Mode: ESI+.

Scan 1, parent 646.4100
95.085 ... 1
121.065 ... 1
123.081 ... 6 <C8H11O+>
137.096 ... 2
147.081 ... 1
165.091 ... 16 <C10H13O2+>
183.102 ... 10 <C10H15O3+>
184.073 ... 29 <C5H15NO4P+>
208.133 ... 2
227.091 ... 3
239.128 ... 10 <C13H19O4+>
267.269 ... 2
310.310 ... 1
319.096 ... 1
341.305 ... 35 <C21H41O3+>
380.147 ... 2
395.315 ... 16 <C24H43O4+>
420.323 ... 2
505.388 ... 100 <C31H53O5+>
Best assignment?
Ion formula probably C33H61NO9P+. Estimated probability 0.77. Observed at 1607 s.

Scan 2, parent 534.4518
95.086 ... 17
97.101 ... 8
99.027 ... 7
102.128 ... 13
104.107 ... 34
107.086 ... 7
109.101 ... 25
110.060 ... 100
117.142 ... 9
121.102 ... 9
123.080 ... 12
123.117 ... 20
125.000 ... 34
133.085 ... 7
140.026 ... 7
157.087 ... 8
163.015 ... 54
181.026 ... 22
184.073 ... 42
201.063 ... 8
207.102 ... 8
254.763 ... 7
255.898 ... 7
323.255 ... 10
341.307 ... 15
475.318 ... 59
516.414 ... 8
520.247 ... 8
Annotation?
By mass alone: 123.117 C9H15+, 121.102 C9H13+, 107.086 C8H11+, 104.107 C5H14NO+, 102.128 C6H16N+, 97.101 C7H13+, 95.086 C7H11+. No formula scored well. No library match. Observed at 1666 s.

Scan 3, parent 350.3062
93.070 ... 6 <C7H9+>
95.086 ... 15 <C7H11+>
97.101 ... 6 <C7H13+>
106.914 ... 2
107.085 ... 4 <C8H11+>
109.101 ... 13 <C8H13+>
111.117 ... 4 <C8H15+>
114.861 ... 2
121.101 ... 8 <C9H13+>
123.117 ... 10 <C9H15+>
135.116 ... 4 <C10H15+>
149.096 ... 3 <C10H13O+>
149.132 ... 4 <C11H17+>
153.952 ... 3
163.149 ... 3 <C12H19+>
167.993 ... 13
185.097 ... 3
255.176 ... 3
259.746 ... 2
315.265 ... 2
332.185 ... 4
332.216 ... 4
332.294 ... 9 <C22H38NO+>
333.279 ... 9 <C22H37O2+>
350.306 ... 100 <precursor>
What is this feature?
Tentatively the lipid NAE 20:3 (C22H39NO2, [M+H]+). Estimated probability 0.59. Observed at 1597 s.

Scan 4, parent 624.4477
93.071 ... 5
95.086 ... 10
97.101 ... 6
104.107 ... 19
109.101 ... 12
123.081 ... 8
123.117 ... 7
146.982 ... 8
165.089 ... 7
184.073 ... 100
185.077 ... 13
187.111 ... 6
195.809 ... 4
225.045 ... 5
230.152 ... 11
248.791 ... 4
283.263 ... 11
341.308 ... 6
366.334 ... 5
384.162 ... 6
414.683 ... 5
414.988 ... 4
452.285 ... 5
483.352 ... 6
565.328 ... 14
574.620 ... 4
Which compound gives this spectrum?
By mass alone: 123.117 C9H15+, 109.101 C8H13+, 104.107 C5H14NO+, 97.101 C7H13+, 95.086 C7H11+. No formula scored well. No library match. Observed at 1629 s.

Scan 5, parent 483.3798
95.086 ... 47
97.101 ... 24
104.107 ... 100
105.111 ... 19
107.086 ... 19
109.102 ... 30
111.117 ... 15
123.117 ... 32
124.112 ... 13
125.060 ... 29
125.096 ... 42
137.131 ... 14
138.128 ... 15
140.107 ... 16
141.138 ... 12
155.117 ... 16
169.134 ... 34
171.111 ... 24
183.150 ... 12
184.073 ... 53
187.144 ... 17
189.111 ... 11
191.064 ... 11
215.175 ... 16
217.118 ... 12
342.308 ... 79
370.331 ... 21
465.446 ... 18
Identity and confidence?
By mass alone: 141.138 C8H17N2+, 138.128 C9H16N+, 124.112 C8H14N+, 111.117 C8H15+, 109.102 C8H13+, 107.086 C8H11+, 104.107 C5H14NO+, 97.101 C7H13+, 95.086 C7H11+. No formula scored well. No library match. Observed at 1627 s.

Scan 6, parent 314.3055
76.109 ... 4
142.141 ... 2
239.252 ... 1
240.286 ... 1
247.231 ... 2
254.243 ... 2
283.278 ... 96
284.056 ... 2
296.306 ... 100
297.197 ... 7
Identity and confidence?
Ion formula probably C19H40NO2+. Some main peaks are unassigned, so the spectrum may be mixed. Observed at 1620 s.

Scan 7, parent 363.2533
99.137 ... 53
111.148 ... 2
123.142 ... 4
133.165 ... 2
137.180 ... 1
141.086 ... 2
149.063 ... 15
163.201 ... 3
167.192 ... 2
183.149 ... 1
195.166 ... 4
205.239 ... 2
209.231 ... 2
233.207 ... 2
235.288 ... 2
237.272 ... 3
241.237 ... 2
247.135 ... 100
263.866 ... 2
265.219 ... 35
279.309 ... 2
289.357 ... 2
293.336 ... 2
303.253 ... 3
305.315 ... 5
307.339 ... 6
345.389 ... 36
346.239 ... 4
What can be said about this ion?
Ion formula probably C22H35O4+. Observed at 1575 s.

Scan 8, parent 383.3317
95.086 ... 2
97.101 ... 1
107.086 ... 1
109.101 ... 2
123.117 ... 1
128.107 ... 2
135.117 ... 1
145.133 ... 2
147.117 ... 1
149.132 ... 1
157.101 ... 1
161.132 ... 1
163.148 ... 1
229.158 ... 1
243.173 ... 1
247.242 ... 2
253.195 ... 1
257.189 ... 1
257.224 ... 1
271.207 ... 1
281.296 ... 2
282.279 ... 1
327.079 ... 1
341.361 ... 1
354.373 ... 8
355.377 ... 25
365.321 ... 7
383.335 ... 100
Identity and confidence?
Mass differences fit H2O to 365.321. By mass alone: 147.117 C11H15+, 109.101 C8H13+, 95.086 C7H11+. No formula scored well. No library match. Observed at 1642 s.

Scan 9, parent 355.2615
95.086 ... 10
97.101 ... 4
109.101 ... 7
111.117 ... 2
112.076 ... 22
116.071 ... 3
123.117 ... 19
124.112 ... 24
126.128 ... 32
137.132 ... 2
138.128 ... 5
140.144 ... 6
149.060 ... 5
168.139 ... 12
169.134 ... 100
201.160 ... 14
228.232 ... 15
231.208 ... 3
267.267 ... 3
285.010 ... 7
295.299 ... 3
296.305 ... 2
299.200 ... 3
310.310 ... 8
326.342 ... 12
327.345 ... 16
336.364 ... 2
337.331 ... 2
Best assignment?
Composition C22H36NaO2+; not identified further. This ion alone may not settle the call. Observed at 1602 s.

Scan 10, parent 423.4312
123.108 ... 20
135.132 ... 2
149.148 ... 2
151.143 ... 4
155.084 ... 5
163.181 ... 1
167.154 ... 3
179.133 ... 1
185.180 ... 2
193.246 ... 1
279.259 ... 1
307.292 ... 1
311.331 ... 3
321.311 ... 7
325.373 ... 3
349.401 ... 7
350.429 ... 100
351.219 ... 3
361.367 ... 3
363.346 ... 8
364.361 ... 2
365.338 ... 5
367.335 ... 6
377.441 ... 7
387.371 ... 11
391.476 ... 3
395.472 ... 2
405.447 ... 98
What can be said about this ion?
Composition C27H55N2O+; not identified further. This scan alone may not settle the call. Observed at 1606 s.

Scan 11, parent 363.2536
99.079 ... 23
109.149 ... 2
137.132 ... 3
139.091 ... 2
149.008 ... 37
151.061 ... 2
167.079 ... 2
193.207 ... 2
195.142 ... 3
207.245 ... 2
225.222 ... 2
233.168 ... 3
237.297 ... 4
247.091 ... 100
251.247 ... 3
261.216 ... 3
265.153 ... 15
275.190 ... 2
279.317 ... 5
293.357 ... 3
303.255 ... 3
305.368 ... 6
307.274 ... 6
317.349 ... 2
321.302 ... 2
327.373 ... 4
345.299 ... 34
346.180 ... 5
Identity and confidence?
Composition C22H35O4+; not identified further. This scan alone may not settle the call. Some main peaks are unassigned, so the spectrum may be mixed. Observed at 1641 s.

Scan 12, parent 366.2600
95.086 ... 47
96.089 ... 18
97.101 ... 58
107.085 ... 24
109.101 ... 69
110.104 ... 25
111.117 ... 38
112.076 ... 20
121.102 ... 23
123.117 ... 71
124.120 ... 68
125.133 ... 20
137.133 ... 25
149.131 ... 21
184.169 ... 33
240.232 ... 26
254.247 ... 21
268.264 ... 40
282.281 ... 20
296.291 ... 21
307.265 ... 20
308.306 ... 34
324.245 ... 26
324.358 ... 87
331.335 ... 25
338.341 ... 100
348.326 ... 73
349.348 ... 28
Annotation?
By mass alone: 137.133 C10H17+, 125.133 C9H17+, 123.117 C9H15+, 121.102 C9H13+, 111.117 C8H15+, 109.101 C8H13+, 107.085 C8H11+, 97.101 C7H13+, 95.086 C7H11+. No formula scored well. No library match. Observed at 1660 s.

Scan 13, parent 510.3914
104.107 ... 100 <C5H14NO+>
125.000 ... 4 <C2H6O4P+>
184.073 ... 22 <C5H15NO4P+>
291.195 ... 1
426.312 ... 2
510.393 ... 29 <precursor>
Best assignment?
Likely the lipid LPC O-18:0 (C26H56NO6P, [M+H]+). Estimated probability 0.75. Observed at 1610 s.

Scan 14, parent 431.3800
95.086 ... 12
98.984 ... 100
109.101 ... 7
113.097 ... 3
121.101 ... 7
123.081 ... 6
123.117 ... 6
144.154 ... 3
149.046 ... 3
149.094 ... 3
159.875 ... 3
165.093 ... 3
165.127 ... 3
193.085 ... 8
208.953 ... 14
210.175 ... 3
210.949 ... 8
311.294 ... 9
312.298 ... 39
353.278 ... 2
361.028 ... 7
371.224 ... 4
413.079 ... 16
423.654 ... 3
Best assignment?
By mass alone: 123.117 C9H15+, 109.101 C8H13+, 95.086 C7H11+. No formula scored well. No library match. Observed at 1660 s.

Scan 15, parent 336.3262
95.086 ... 5 <C7H11+>
97.101 ... 23 <C7H13+>
109.101 ... 4 <C8H13+>
110.097 ... 3 <C7H12N+>
111.117 ... 12 <C8H15+>
121.101 ... 3 <C9H13+>
123.117 ... 4 <C9H15+>
124.112 ... 7 <C8H14N+>
125.132 ... 3 <C9H17+>
133.101 ... 3 <C10H13+>
135.117 ... 3 <C10H15+>
138.128 ... 9 <C9H16N+>
147.117 ... 3 <C11H15+>
149.133 ... 3 <C11H17+>
150.128 ... 4 <C10H16N+>
152.144 ... 11 <C10H18N+>
161.133 ... 3 <C12H17+>
164.143 ... 6 <C11H18N+>
166.159 ... 10 <C11H20N+>
178.159 ... 6 <C12H20N+>
180.175 ... 8 <C12H22N+>
192.175 ... 5 <C13H22N+>
194.190 ... 4 <C13H24N+>
206.190 ... 4 <C14H24N+>
301.290 ... 4 <C22H37+>
318.320 ... 3
319.300 ... 6 <C22H39O+>
336.327 ... 100 <precursor>
What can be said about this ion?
C22H42NO+; most likely C22H41NO as [M+H]+. No structure assigned. Estimated probability 0.81. Observed at 1655 s.

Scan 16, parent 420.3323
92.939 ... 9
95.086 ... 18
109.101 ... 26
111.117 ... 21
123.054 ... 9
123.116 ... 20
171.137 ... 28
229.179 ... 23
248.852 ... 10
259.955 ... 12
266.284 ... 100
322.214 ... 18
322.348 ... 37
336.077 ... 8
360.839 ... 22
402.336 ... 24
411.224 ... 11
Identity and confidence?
By mass alone: 111.117 C8H15+, 109.101 C8H13+, 95.086 C7H11+. Tentative formulas, best first: C22H46NO6+ (50% of fragment height). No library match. Observed at 1630 s.

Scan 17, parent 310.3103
95.086 ... 1
97.101 ... 1
109.101 ... 1
228.232 ... 61 <C14H30NO+>
268.300 ... 6 <C18H38N+>
310.310 ... 100 <precursor>
Identity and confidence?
C20H40NO+; most likely C20H39NO as [M+H]+. No structure assigned. Estimated probability 0.90. Observed at 1624 s.
Ranked candidates for C20H39NO [M+H]+: N-cyclohexyltetradecanamide, CCCCCCCCCCCCCC(=O)NC1CCCCC1 (0.35) | not listed (0.65)

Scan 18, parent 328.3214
95.086 ... 9 <C7H11+>
96.089 ... 3
97.065 ... 3 <C6H9O+>
97.101 ... 9 <C7H13+>
109.101 ... 9 <C8H13+>
110.105 ... 3
111.117 ... 6 <C8H15+>
114.092 ... 4 <C6H12NO+>
123.117 ... 4 <C9H15+>
132.081 ... 8
142.122 ... 5 <C8H16NO+>
149.133 ... 3 <C11H17+>
154.072 ... 3
155.118 ... 4
234.039 ... 3
235.126 ... 3
253.134 ... 4
254.283 ... 6 <C17H36N+>
256.299 ... 5 <C17H38N+>
267.268 ... 47 <C18H35O+>
268.300 ... 31 <C18H38N+>
282.316 ... 5 <C19H40N+>
298.310 ... 4 <C19H40NO+>
300.324 ... 18 <C19H42NO+>
310.311 ... 60 <C20H40NO+>
310.347 ... 58
311.314 ... 46
328.324 ... 100 <precursor>
What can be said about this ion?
C20H42NO2+; most likely C20H41NO2 as [M+H]+. No structure assigned. Estimated probability 0.85. Observed at 1647 s.
Ranked candidates for C20H41NO2 [M+H]+: NAE 18:0, CCCCCCCCCCCCCCCCCC(=O)NCCO (0.20) | not listed (0.80)

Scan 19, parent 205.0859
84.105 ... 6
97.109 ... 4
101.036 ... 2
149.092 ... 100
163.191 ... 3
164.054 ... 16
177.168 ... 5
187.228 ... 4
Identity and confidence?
Ion formula probably C12H13O3+. This scan alone may not settle the call. Some main peaks are unassigned, so the spectrum may be mixed. Observed at 1632 s.

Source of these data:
Sample origin: Mus musculus; MERS coronavirus
Instrument: LTQ Orbitrap Velos
Sample metadata: material: lung; strain: C57BL/6J-hDPP4; dose: 5x10^4 pfu; method: lipidomics LC-MS/MS positive mode, LTQ Orbitrap Velos, HSS T3; treatment: icMERS-CoV MA1 infection, 5x10^4 pfu; time: day 2
Data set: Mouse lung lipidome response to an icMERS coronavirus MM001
